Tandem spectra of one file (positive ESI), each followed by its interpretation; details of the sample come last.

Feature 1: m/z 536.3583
strong (>30%): 104.1072 [C5H14NO+] 536.3577 [precursor]
medium (5-30%): 132.1018 [C6H14NO2+] 178.1072 [C7H16NO4+]
weak (<5%): 86.0969 [C5H12N+]
Assignment: The ion is C30H50NO7+. This scan alone may not settle the call. Retention time: 587 s.

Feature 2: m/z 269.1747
strong (>30%): 195.1382 [C12H19O2+ loss of C3H6O2]
medium (5-30%): 95.0861 [C7H11+ loss of C8H14O4] 107.0860 [C8H11+ loss of C7H14O4] 109.1016 [C8H13+ loss of C7H12O4] 135.0806 [C9H11O+ loss of C6H14O3] 137.0964 [C9H13O+ loss of C6H12O3] 139.0755 [C8H11O2+ loss of C7H14O2] 149.1326 [C11H17+ loss of C4H8O4] 151.1120 [C10H15O+ loss of C5H10O3] 151.1483 [C11H19+ loss of C4H6O4] 167.1432 [C11H19O+ loss of C4H6O3] 175.1483 [C13H19+ loss of C2H6O4] 177.1276 [C12H17O+ loss of C3H8O3] 191.1434 [C13H19O+ loss of C2H6O3] 193.1590 [C13H21O+ loss of C2H4O3] 209.1534 237.1487 [C14H21O3+ loss of CH4O] 269.1758 [precursor]
Assignment: Ion C15H25O4+, likely [M+H]+ of C15H24O4; structure open. Retention time: 587 s.

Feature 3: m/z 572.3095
strong (>30%): 81.0705 [C6H9+] 121.1014 [C9H13+] 135.1170 [C10H15+] 219.2108 [C16H27+] 237.2213 [C16H29O+] 311.2581
medium (5-30%): 83.0863 [C6H11+] 91.0548 [C7H7+] 93.0705 [C7H9+] 95.0860 [C7H11+] 97.1017 [C7H13+] 107.0860 [C8H11+] 109.1016 [C8H13+] 123.1171 [C9H15+] 137.1327 [C10H17+] 149.1327 [C11H17+] 255.2318 329.2692 [C19H37O4+]
Assignment: The ion is C25H50NO11S+. Class: Glycerolipids. Retention time: 588 s.

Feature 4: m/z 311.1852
strong (>30%): 115.0757 [C6H11O2+ loss of C11H16O3] 131.0858 [C10H11+ loss of C7H16O5] 167.0704 [C9H11O3+ loss of C8H16O2] 204.1102
medium (5-30%): 81.0705 [C6H9+] 95.0860 [C7H11+] 107.0860 [C8H11+] 109.1015 [C8H13+] 119.0859 [C9H11+ loss of C8H16O5] 132.0890 133.1011 145.1013 159.1168 [C12H15+ loss of C5H12O5] 201.1276 [C14H17O+ loss of C3H10O4] 209.1174 [C12H17O3+ loss of C5H10O2] 219.1378 233.1536 261.1493 [C16H21O3+ loss of CH6O2]
Assignment: Ion C17H27O5+, likely [M+H]+ of C17H26O5; structure open. Retention time: 590 s.

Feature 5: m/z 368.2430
strong (>30%): 93.0703 [C7H9+] 95.0861 [C7H11+] 105.0702 [C8H9+] 107.0859 [C8H11+] 109.1016 [C8H13+] 115.0393 [C5H7O3+] 119.0860 [C9H11+] 131.0857 [C10H11+] 133.1013 171.1167 [C13H15+ loss of C7H19NO5] 259.1330 273.1849 287.1281 301.1800 315.1953 319.1539 319.1905 333.2062
Assignment: Ion C20H34NO5+, likely [M+NH4]+ of C20H30O5; structure open. Retention time: 590 s.

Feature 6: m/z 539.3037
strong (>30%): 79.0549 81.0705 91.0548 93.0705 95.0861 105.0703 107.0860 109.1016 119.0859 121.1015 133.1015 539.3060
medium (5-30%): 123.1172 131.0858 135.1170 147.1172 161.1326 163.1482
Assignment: Ranked ion formulas (unconfirmed): C29H47O7S+ (92% of fragment height). Low-mass fragments fit 147.1172 C11H15+, 135.1170 C10H15+, 131.0858 C10H11+, 123.1172 C9H15+, 121.1015 C9H13+, 119.0859 C9H11+, 109.1016 C8H13+, 107.0860 C8H11+, 105.0703 C8H9+, 95.0861 C7H11+, 93.0705 C7H9+, 91.0548 C7H7+, 81.0705 C6H9+, 79.0549 C6H7+. Commonly read as 91.0548 (benzyl or tropylium), though other structures fit. Retention time: 591 s.

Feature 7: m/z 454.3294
strong (>30%): 104.1075 [C5H14NO+]
medium (5-30%): 86.0970 [C5H12N+] 125.0000 [C2H6O4P+] 184.0734 [C5H15NO4P+] 454.3234
weak (<5%): 81.0705 93.0706 [C7H9+] 95.0496 95.0861 107.0860 119.0858 121.1015 123.0808 149.0960 159.0806 [C11H11O+] 159.1166 405.1851
Assignment: Likely the lipid LPC O-14:0 (C22H48NO6P, [M+H]+). Retention time: 591 s.

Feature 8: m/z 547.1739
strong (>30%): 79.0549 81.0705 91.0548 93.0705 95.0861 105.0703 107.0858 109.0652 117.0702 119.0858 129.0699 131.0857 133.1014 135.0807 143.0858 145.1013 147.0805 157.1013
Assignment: Low-mass fragments fit 143.0858 C11H11+, 135.0807 C9H11O+, 131.0857 C10H11+, 119.0858 C9H11+, 117.0702 C9H9+, 109.0652 C7H9O+, 107.0858 C8H11+, 105.0703 C8H9+, 95.0861 C7H11+, 93.0705 C7H9+, 91.0548 C7H7+, 81.0705 C6H9+, 79.0549 C6H7+. Commonly read as 91.0548 (benzyl or tropylium), though other structures fit. Retention time: 593 s.

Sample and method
Source given for the study: environmental samples
Acquired on: Q Exactive
Extract: solid-phase extraction, PPL cartridge
Material: seawater dissolved organic matter
Setting: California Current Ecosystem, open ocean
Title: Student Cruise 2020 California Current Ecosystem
Keywords: DOM, Ocean, CCE
